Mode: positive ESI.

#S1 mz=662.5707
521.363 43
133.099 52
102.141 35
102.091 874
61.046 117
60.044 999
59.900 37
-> Small ions: 60.044 C2H6NO+. Candidate ion formulas, none certain: C41H76NO5+ (score 0.50, explains 53%). Observed at 7.3 min.

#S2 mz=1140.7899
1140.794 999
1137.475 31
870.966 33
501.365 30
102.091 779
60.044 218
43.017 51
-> Small ions: 60.044 C2H6NO+, 43.017 C2H3O+. Observed at 7.2 min.

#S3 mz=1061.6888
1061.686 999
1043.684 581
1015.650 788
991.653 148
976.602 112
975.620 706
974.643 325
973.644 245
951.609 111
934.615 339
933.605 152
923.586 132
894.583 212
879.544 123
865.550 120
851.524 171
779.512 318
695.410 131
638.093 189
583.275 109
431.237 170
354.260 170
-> Precursor loses C2H6O to 1015.650. Observed at 7.3 min.

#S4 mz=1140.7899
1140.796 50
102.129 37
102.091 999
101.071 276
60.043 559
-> Small ions: 101.071 C4H9N2O+, 60.043 C2H6NO+. Observed at 7.2 min.

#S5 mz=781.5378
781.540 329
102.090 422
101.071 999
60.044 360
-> Small ions: 101.071 C4H9N2O+, 60.044 C2H6NO+. Observed at 7.1 min.

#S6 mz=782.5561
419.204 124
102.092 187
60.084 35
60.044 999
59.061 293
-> Small ions: 102.092 C5H12NO+, 60.044 C2H6NO+, 59.061 C2H7N2+. Observed at 7.2 min.

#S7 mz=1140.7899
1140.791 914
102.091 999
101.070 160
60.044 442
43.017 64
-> Small ions: 101.070 C4H9N2O+, 60.044 C2H6NO+, 43.017 C2H3O+. Observed at 7.3 min.

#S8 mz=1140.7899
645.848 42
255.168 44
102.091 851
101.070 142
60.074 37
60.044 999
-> Small ions: 101.070 C4H9N2O+, 60.044 C2H6NO+. Observed at 7.2 min.

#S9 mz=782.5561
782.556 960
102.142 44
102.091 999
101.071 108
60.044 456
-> Small ions: 101.071 C4H9N2O+, 60.044 C2H6NO+. Observed at 7.2 min.

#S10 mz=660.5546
254.251 167
102.067 242
74.059 252
60.084 34
60.043 999 C2H6NO+
-> Best ion formula, uncertain: C41H74NO5+. Observed at 7.3 min.

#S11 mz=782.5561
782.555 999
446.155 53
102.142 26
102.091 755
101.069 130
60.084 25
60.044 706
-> Small ions: 101.069 C4H9N2O+, 60.044 C2H6NO+. Observed at 7.2 min.

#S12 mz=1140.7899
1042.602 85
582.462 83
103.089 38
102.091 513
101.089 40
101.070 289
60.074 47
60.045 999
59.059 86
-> Small ions: 101.070 C4H9N2O+, 60.045 C2H6NO+, 59.059 C2H7N2+. Observed at 7.3 min.

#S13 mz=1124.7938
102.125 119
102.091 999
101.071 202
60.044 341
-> Small ions: 101.071 C4H9N2O+, 60.044 C2H6NO+. Observed at 7.3 min.

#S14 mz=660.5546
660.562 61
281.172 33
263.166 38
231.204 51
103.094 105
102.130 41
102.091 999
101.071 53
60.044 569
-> Small ions: 101.071 C4H9N2O+, 60.044 C2H6NO+. Observed at 7.2 min.

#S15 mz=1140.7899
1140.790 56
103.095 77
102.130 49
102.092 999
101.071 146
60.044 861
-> Small ions: 102.092 C5H12NO+, 101.071 C4H9N2O+, 60.044 C2H6NO+. Observed at 7.2 min.

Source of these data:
Organism: Thapsia garganica
Preparation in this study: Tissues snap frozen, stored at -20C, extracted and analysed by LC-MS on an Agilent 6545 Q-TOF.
Title: Thapsia Chemical Defense
